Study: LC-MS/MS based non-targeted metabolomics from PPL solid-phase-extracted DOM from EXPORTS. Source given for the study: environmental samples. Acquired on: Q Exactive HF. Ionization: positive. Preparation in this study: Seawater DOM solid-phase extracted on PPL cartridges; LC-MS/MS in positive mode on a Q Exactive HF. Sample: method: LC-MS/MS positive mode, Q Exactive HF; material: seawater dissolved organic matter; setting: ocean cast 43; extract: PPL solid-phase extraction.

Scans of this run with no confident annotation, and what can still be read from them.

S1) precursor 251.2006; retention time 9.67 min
191.143 / 100% = C13H19O+
121.101 / 76% = C9H13+
107.086 / 53% = C8H11+
57.071 / 50% = C4H9+
95.086 / 42% = C7H11+
163.148 / 41% = C12H19+
135.117 / 30% = C10H15+
209.153 / 29%
81.070 / 28% = C6H9+
173.133 / 28% = C13H17+
93.070 / 26% = C7H9+
69.071 / 25% = C5H9+
153.091 / 25% = C9H13O2+
133.102 / 22% = C10H13+
149.096 / 21% = C10H13O+
109.102 / 21% = C8H13+
149.132 / 19% = C11H17+
131.085 / 17% = C10H11+
Result: Likely formula C16H26O2 ([M+H]+, ion C16H27O2+).
Chance of each structure for C16H26O2 [M+H]+: Sclareolide, CC1(C)CCCC2(C)C1CCC1(C)OC(=O)CC12 0.16 | none of these 0.84

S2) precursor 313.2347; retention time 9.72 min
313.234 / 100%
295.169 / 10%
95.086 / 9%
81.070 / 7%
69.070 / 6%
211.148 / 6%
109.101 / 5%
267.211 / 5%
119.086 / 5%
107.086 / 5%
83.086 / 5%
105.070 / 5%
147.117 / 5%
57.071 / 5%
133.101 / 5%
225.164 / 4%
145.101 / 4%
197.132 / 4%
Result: Small ions: 109.101 C8H13+, 107.086 C8H11+, 105.070 C8H9+, 95.086 C7H11+, 83.086 C6H11+, 81.070 C6H9+, 69.070 C5H9+.

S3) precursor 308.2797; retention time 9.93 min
89.060 / 100%
151.097 / 56% = C6H15O4+
57.071 / 27% = C4H9+
71.086 / 26% = C5H11+
85.102 / 23% = C6H13+
133.086 / 18%
81.071 / 15% = C6H9+
285.010 / 14%
95.086 / 14% = C7H11+
283.031 / 12%
67.055 / 12% = C5H7+
109.101 / 10% = C8H13+
225.255 / 10%
69.071 / 9% = C5H9+
62.061 / 9%
107.086 / 9% = C8H11+
135.117 / 8% = C10H15+
212.169 / 8%
Result: Likely formula C16H34O4 ([M+NH4]+, ion C16H38NO4+).
Chance of each structure for C16H34O4 [M+NH4]+: 2-[2-(2-decoxyethoxy)ethoxy]ethanol, CCCCCCCCCCOCCOCCOCCO 0.38 | 2-[2-[2-(7-methylnonoxy)ethoxy]ethoxy]ethanol, CCC(C)CCCCCCOCCOCCOCCO 0.03 | none of these 0.59

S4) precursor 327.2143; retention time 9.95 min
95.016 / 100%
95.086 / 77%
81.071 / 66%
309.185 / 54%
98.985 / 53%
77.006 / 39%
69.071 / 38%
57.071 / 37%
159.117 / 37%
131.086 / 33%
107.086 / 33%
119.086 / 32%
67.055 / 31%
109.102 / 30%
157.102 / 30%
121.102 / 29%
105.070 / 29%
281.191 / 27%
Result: Small ions: 159.117 C12H15+, 157.102 C12H13+, 131.086 C10H11+, 121.102 C9H13+, 119.086 C9H11+, 109.102 C8H13+, 107.086 C8H11+, 105.070 C8H9+, 95.086 C7H11+, 81.071 C6H9+, 67.055 C5H7+.

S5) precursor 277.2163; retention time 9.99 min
221.117 / 100%
57.071 / 37% = C4H9+
165.055 / 25%
95.086 / 20% = C7H11+
81.071 / 17% = C6H9+
121.102 / 15% = C9H13+
107.086 / 15% = C8H11+
277.216 / 14% = C18H29O2+ precursor
109.101 / 14% = C8H13+
119.086 / 13% = C9H11+
147.117 / 13% = C11H15+
217.194 / 12%
93.071 / 12% = C7H9+
133.101 / 11% = C10H13+
135.117 / 10% = C10H15+
69.071 / 10% = C5H9+
179.107 / 9% = C11H15O2+
67.055 / 9% = C5H7+
Result: Composition C18H29O2+; not identified further.

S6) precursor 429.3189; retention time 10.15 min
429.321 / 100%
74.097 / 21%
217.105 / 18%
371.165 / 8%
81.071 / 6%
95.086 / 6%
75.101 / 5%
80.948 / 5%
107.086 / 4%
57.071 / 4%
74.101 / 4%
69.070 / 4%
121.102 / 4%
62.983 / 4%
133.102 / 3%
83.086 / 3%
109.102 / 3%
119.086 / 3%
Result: Small ions: 133.102 C10H13+, 121.102 C9H13+, 119.086 C9H11+, 109.102 C8H13+, 107.086 C8H11+, 95.086 C7H11+, 83.086 C6H11+, 81.071 C6H9+, 69.070 C5H9+, 57.071 C4H9+.

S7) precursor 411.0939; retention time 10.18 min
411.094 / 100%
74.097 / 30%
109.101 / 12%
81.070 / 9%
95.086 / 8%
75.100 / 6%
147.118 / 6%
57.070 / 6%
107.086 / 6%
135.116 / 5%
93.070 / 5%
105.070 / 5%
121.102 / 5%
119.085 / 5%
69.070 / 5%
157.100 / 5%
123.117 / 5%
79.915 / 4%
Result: Candidate ion formulas, none certain: C19H15N4O7+ 0.19. Small ions: 121.102 C9H13+, 109.101 C8H13+, 107.086 C8H11+, 105.070 C8H9+, 95.086 C7H11+, 93.070 C7H9+, 81.070 C6H9+, 74.097 C4H12N+, 69.070 C5H9+, 57.070 C4H9+.

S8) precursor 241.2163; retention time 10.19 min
69.071 / 100% = C5H9+
135.117 / 55%
191.180 / 50% = C14H23+
95.086 / 46% = C7H11+
83.086 / 46% = C6H11+
121.101 / 45% = C9H13+
81.070 / 40% = C6H9+
97.102 / 39% = C7H13+
107.086 / 37% = C8H11+
109.102 / 37% = C8H13+
57.071 / 33% = C4H9+
55.055 / 31% = C4H7+
93.070 / 27% = C7H9+
97.065 / 24% = C6H9O+
111.117 / 24% = C8H15+
209.190 / 22% = C14H25O+
67.055 / 22% = C5H7+
71.086 / 19% = C5H11+
Result: Likely formula C15H28O2 ([M+H]+, ion C15H29O2+).

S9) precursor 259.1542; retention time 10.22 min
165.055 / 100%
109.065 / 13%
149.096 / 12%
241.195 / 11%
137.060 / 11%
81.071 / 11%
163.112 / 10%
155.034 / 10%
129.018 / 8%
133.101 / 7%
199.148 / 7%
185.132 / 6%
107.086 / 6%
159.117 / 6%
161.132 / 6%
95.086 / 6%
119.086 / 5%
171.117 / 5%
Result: Tentative composition C13H23O5+. The call may need more than this one scan. Some main peaks are unassigned, so the spectrum may be mixed.

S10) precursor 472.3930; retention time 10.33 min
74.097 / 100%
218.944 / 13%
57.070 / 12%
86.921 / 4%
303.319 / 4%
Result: Candidate ion formulas, none certain: C34H50N+ 0.11. Small ions: 74.097 C4H12N+, 57.070 C4H9+.

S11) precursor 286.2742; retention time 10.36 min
62.061 / 100% = C2H8NO+
57.071 / 13% = C4H9+
104.071 / 11% = C4H10NO2+
71.086 / 10% = C5H11+
95.086 / 9% = C7H11+
220.197 / 8%
269.247 / 7%
268.263 / 6%
85.101 / 4% = C6H13+
69.070 / 4% = C5H9+
81.070 / 4%
286.275 / 3% = C17H36NO2+ precursor
83.086 / 3%
Result: Tentatively Pentadecanoyl Ethanolamide, CCCCCCCCCCCCCCC(=O)NCCO or a related isomer (C17H35NO2, [M+H]+).
Chance of each structure for C17H35NO2 [M+H]+: Pentadecanoyl Ethanolamide, CCCCCCCCCCCCCCC(=O)NCCO 0.55 | none of these 0.45

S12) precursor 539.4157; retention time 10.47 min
74.097 / 100%
89.060 / 48% = C4H9O2+
57.071 / 27% = C4H9+
133.086 / 21% = C6H13O3+
75.100 / 16%
71.086 / 15% = C5H11+
85.101 / 11% = C6H13+
80.948 / 8%
78.023 / 5%
133.097 / 5%
64.908 / 4%
Result: Composition C28H59O9+; not identified further.

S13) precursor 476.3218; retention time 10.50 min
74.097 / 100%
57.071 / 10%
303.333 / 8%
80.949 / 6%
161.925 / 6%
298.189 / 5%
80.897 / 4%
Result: Candidate ion formulas, none certain: C24H46NO8+ 0.21. Small ions: 74.097 C4H12N+.

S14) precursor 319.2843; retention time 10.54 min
89.060 / 100%
57.071 / 54% = C4H9+
71.086 / 38% = C5H11+
85.102 / 20% = C6H13+
95.086 / 16% = C7H11+
81.070 / 13% = C6H9+
151.097 / 12% = C6H15O4+
109.101 / 10% = C8H13+
69.070 / 9% = C5H9+
107.086 / 9% = C8H11+
133.086 / 8%
121.101 / 7% = C9H13+
93.070 / 7% = C7H9+
83.086 / 6% = C6H11+
119.086 / 6% = C9H11+
67.055 / 5% = C5H7+
135.117 / 5% = C10H15+
55.055 / 5% = C4H7+
Result: [M+H]+ of C18H38O4; probably Triethylene Glycol Monododecyl Ether, CCCCCCCCCCCCOCCOCCOCCO or a near isomer.
Chance of each structure for C18H38O4 [M+H]+: Triethylene Glycol Monododecyl Ether, CCCCCCCCCCCCOCCOCCOCCO 0.78 | none of these 0.22

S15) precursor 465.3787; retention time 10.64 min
89.060 / 100%
74.097 / 47%
133.086 / 30%
57.071 / 13% = C4H9+
71.086 / 7% = C5H11+
69.071 / 6% = C5H9+
133.065 / 6% = C9H9O+
81.071 / 5% = C6H9+
62.982 / 5%
75.100 / 5%
95.086 / 5% = C7H11+
85.101 / 4% = C6H13+
224.074 / 4%
107.005 / 4%
151.075 / 4% = C9H11O2+
355.098 / 4%
398.467 / 4%
55.960 / 4%
Result: Likely formula C25H52O7 ([M+H]+, ion C25H53O7+).
Chance of each structure for C25H52O7 [M+H]+: CCCCCCCCCCCCCOCCOCCOCCOCCOCCOCCO 0.51 | CC(C)CCCCCCCCCCOCCOCCOCCOCCOCCOCCO 0.04 | none of these 0.45

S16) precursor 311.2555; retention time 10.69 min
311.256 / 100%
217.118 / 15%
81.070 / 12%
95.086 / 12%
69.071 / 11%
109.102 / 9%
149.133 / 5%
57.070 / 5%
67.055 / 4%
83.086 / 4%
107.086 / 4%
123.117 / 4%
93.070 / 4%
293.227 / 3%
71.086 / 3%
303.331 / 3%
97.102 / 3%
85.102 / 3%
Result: Small ions: 109.102 C8H13+, 107.086 C8H11+, 95.086 C7H11+, 93.070 C7H9+, 85.102 C6H13+, 83.086 C6H11+, 81.070 C6H9+, 71.086 C5H11+, 69.071 C5H9+, 67.055 C5H7+, 57.070 C4H9+.

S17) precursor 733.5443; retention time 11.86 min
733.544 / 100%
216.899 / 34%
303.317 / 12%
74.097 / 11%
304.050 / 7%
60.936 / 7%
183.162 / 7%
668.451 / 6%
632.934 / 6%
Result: Composition C38H78NaO11+; not identified further. Another ion of the same compound would help confirm this.

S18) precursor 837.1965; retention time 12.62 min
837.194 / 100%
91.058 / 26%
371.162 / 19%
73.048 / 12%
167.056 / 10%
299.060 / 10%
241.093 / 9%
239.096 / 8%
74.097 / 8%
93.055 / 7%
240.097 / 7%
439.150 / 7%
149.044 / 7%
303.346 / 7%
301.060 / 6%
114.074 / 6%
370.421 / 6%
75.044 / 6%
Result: Small ions: 93.055 C3H9O3+, 75.044 C3H7O2+, 74.097 C4H12N+.
